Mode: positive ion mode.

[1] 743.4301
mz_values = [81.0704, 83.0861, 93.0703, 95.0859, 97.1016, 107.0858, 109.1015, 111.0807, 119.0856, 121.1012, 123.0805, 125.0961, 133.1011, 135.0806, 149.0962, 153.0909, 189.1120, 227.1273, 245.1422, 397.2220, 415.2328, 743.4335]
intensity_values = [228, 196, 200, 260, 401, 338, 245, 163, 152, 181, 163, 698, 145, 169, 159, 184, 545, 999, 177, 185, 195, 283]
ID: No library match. Formula: undetermined. Low-mass fragments fit 119.0856 C9H11+, 111.0807 C7H11O+, 109.1015 C8H13+, 107.0858 C8H11+, 97.1016 C7H13+, 95.0859 C7H11+, 93.0703 C7H9+, 83.0861 C6H11+, 81.0704 C6H9+. Retention time: 308 s.

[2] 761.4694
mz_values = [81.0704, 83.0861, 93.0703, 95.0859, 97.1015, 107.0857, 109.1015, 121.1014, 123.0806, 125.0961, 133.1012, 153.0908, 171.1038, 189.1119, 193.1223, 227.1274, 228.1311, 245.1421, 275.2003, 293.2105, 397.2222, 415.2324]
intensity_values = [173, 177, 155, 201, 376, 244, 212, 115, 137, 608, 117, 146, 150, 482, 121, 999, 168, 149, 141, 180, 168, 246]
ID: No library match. Formula: undetermined. Low-mass fragments fit 109.1015 C8H13+, 107.0857 C8H11+, 97.1015 C7H13+, 95.0859 C7H11+, 93.0703 C7H9+, 83.0861 C6H11+, 81.0704 C6H9+. Retention time: 308 s.

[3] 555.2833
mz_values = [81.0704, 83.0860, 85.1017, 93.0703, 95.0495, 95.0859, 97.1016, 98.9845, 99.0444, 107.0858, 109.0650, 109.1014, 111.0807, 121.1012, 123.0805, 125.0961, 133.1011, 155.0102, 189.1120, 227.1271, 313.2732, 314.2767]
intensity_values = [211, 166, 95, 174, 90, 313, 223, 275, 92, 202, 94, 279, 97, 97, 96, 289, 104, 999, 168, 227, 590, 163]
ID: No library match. Formula: undetermined. Low-mass fragments fit 111.0807 C7H11O+, 109.1014 C8H13+, 109.0650 C7H9O+, 107.0858 C8H11+, 99.0444 C5H7O2+, 97.1016 C7H13+, 95.0859 C7H11+, 95.0495 C6H7O+, 93.0703 C7H9+, 85.1017 C6H13+, 83.0860 C6H11+, 81.0704 C6H9+. Retention time: 308 s.

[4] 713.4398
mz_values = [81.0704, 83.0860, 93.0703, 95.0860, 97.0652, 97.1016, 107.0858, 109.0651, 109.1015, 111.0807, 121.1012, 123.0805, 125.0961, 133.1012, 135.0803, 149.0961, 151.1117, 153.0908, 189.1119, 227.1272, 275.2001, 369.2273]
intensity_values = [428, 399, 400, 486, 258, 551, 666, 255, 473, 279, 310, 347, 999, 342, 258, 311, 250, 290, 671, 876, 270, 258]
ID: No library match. Candidate ion formulas, none certain: C45H61O7+, score 0.47. Low-mass fragments fit 111.0807 C7H11O+, 109.1015 C8H13+, 109.0651 C7H9O+, 107.0858 C8H11+, 97.1016 C7H13+, 97.0652 C6H9O+, 95.0860 C7H11+, 93.0703 C7H9+, 83.0860 C6H11+, 81.0704 C6H9+. Retention time: 312 s.

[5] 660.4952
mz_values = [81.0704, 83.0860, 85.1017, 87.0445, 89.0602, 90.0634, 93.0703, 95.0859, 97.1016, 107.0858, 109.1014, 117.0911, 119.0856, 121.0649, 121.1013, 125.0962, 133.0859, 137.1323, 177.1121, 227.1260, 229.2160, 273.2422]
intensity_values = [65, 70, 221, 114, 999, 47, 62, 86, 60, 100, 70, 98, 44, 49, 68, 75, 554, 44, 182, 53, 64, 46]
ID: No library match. Formula: undetermined. Low-mass fragments fit 117.0911 C6H13O2+, 109.1014 C8H13+, 107.0858 C8H11+, 97.1016 C7H13+, 95.0859 C7H11+, 93.0703 C7H9+, 89.0602 C4H9O2+, 87.0445 C4H7O2+, 85.1017 C6H13+, 83.0860 C6H11+, 81.0704 C6H9+. Retention time: 313 s.

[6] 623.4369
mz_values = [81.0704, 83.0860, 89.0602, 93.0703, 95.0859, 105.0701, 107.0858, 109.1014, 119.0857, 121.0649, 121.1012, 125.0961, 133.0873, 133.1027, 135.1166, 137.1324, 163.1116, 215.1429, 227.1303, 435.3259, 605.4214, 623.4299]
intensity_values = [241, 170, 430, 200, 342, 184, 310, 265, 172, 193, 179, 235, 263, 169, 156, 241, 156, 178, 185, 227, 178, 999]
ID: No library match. Candidate ion formulas, none certain: C33H59N4O7+, score 0.10. Low-mass fragments fit 137.1324 C10H17+, 135.1166 C10H15+, 121.0649 C8H9O+, 119.0857 C9H11+, 109.1014 C8H13+, 107.0858 C8H11+, 105.0701 C8H9+, 95.0859 C7H11+, 93.0703 C7H9+, 89.0602 C4H9O2+, 83.0860 C6H11+, 81.0704 C6H9+. Retention time: 314 s.

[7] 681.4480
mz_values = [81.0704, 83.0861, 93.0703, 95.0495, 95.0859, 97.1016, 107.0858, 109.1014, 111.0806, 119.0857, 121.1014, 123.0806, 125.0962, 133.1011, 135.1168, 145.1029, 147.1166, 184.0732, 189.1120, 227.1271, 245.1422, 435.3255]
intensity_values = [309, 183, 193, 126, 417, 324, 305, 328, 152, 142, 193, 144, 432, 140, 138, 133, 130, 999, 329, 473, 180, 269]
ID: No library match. Candidate ion formulas, none certain: C45H61O5+, score 0.47; C40H61N2O7+, score 0.23. Low-mass fragments fit 147.1166 C11H15+, 135.1168 C10H15+, 119.0857 C9H11+, 111.0806 C7H11O+, 109.1014 C8H13+, 107.0858 C8H11+, 97.1016 C7H13+, 95.0859 C7H11+, 95.0495 C6H7O+, 93.0703 C7H9+, 83.0861 C6H11+, 81.0704 C6H9+. Retention time: 336 s.

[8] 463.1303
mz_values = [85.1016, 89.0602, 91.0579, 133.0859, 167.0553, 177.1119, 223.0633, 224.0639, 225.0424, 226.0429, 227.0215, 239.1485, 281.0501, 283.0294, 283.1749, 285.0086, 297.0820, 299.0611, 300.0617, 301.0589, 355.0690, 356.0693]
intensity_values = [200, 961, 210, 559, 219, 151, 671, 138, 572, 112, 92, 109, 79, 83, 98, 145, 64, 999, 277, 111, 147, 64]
ann = ["C6H13+", "", "C4H11S+", "", "", "", "", "", "", "", "", "", "", "", "", "", "", "", "", "C16H8F3N2O+", "C19H10F3N2O2+", ""]
ID: Best ion formula, uncertain: C23H22F3N2O3S+. This scan alone may not settle the call. Retention time: 337 s.

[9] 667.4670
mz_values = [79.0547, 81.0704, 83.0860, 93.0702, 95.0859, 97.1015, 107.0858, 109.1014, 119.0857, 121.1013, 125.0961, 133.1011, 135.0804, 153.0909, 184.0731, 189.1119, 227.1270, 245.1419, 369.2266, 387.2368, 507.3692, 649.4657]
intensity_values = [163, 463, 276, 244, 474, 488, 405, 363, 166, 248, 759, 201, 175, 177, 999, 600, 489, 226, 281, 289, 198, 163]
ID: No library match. Candidate ion formulas, none certain: C40H63N2O6+, score 0.08. Low-mass fragments fit 119.0857 C9H11+, 109.1014 C8H13+, 107.0858 C8H11+, 97.1015 C7H13+, 95.0859 C7H11+, 93.0702 C7H9+, 83.0860 C6H11+, 81.0704 C6H9+, 79.0547 C6H7+. Retention time: 338 s.

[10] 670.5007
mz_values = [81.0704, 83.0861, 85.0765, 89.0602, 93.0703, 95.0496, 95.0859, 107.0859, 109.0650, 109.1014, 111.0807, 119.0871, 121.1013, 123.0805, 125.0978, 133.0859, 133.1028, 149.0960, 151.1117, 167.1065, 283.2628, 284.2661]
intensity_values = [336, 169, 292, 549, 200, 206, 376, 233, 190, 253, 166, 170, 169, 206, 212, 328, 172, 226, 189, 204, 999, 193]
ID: Ion C34H70NO11+, likely [M+NH4]+ of C34H66O11; structure open. What was isolated is the M+2 isotope of that ion. Retention time: 350 s.

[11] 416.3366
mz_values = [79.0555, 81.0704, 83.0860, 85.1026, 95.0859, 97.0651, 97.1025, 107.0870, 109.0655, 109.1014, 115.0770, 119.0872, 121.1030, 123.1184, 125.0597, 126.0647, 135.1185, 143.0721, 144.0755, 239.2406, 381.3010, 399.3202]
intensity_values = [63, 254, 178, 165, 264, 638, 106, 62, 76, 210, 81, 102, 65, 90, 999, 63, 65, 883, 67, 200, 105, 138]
ann = ["", "C6H9+", "C6H11+", "", "C7H11+", "C6H9O+", "", "", "C7H9O+", "C8H13+", "", "", "", "", "C7H9O2+", "", "", "", "", "", "C23H41O4+", ""]
ID: The ion is C23H46NO5+. This scan alone may not settle the call. Retention time: 352 s.

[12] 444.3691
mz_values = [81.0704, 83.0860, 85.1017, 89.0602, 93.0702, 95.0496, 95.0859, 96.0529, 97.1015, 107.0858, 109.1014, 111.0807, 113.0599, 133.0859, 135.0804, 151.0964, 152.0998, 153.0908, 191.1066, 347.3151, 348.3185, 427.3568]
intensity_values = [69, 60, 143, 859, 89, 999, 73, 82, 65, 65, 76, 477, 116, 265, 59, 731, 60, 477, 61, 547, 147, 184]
ann = ["C6H9+", "C6H11+", "C6H13+", "", "C7H9+", "C6H7O+", "C7H11+", "", "C7H13+", "C8H11+", "C8H13+", "C7H11O+", "C6H9O2+", "", "", "C6H15O4+", "", "", "C12H15O2+", "C20H43O4+", "", ""]
ID: Ion C25H50NO5+, likely [M+NH4]+ of C25H46O5; structure open. Retention time: 354 s.

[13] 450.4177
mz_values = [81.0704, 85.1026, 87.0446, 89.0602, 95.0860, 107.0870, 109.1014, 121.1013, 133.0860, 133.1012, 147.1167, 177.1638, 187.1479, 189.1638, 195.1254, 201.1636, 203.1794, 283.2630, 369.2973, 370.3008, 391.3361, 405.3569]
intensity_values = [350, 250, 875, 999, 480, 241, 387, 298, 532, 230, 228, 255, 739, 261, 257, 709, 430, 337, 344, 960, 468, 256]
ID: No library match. Formula: undetermined. Low-mass fragments fit 147.1167 C11H15+, 109.1014 C8H13+, 95.0860 C7H11+, 89.0602 C4H9O2+, 87.0446 C4H7O2+, 81.0704 C6H9+. Retention time: 355 s.

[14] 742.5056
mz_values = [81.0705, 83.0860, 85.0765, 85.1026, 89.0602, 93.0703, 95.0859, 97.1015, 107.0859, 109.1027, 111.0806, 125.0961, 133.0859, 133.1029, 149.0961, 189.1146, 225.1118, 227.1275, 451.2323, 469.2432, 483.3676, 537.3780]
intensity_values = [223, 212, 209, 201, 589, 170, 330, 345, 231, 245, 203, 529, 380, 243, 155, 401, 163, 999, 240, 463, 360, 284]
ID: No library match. Formula: undetermined. Low-mass fragments fit 111.0806 C7H11O+, 107.0859 C8H11+, 97.1015 C7H13+, 95.0859 C7H11+, 93.0703 C7H9+, 89.0602 C4H9O2+, 85.0765 C4H9N2+, 83.0860 C6H11+, 81.0705 C6H9+. Retention time: 358 s.

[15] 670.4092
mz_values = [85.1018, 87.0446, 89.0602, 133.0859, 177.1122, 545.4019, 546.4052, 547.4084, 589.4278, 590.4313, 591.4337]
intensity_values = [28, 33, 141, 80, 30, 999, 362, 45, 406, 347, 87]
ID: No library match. Candidate ion formulas, none certain: C35H61NO9P+, score 0.17. Low-mass fragments fit 89.0602 C4H9O2+. Retention time: 366 s.

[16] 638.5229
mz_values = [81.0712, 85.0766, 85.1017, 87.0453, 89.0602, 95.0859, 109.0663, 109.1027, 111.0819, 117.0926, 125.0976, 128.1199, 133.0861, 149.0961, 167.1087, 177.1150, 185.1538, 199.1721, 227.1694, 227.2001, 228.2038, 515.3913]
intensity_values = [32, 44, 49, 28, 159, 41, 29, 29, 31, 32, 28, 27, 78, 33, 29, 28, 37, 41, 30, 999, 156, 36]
ann = ["", "", "C6H13+", "", "", "C7H11+", "", "", "", "", "", "", "", "", "", "", "", "", "", "C14H27O2+", "", ""]
ID: Best ion formula, uncertain: C34H72NO9+. This scan alone may not settle the call. Retention time: 372 s.
Structure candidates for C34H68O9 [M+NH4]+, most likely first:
  CCCCCCCCCCCCCCCCCC(=O)OCCOCCOCCOCCOCCOCCOCCOCC (0.34)
  CCCCCCCCC=CCCCCCCCCOCCOCCOCCOCCOCCOCCOCCOCCO (0.03)
  none of these (0.63)

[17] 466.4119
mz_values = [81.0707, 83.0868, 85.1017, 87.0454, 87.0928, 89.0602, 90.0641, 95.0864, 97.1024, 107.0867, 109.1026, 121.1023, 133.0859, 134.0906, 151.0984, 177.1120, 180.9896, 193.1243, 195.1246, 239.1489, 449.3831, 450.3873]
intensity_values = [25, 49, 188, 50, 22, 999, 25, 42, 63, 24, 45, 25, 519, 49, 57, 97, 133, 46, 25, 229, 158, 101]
ann = ["", "", "C6H13+", "", "", "", "", "C7H11+", "", "", "", "", "", "", "", "", "", "", "", "C10H23O6+", "C25H53O6+", ""]
ID: Tentatively CCCCCCCCCCCCCCCOCCOCCOCCOCCOCCO or a related isomer (C25H52O6, [M+NH4]+). Class: Organooxygen compounds. Retention time: 377 s.
Structure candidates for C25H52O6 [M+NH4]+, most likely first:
  CCCCCCCCCCCCCCCOCCOCCOCCOCCOCCO (0.53)
  none of these (0.47)

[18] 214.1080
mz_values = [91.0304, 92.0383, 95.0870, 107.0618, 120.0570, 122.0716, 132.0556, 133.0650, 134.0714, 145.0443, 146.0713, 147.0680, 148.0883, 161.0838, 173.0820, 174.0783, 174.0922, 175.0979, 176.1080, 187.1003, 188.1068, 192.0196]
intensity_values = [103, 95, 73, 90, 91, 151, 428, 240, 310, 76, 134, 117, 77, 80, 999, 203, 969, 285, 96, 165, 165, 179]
ann = ["", "", "", "", "", "C6H8N3+", "C7H6N3+", "", "C7H8N3+", "", "C8H8N3+", "", "", "", "C9H9N4+", "C8H8N5+", "", "", "", "", "", ""]
ID: Best ion formula, uncertain: C11H12N5+. This spectrum alone may not be enough to confirm it. Retention time: 456 s.

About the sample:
Listed for the study as a whole: Homo sapiens, environmental samples
Acquired on: Orbitrap (Q-Exactive)
Preparation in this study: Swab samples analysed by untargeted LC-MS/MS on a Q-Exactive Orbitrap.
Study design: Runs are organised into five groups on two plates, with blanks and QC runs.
Material: swab
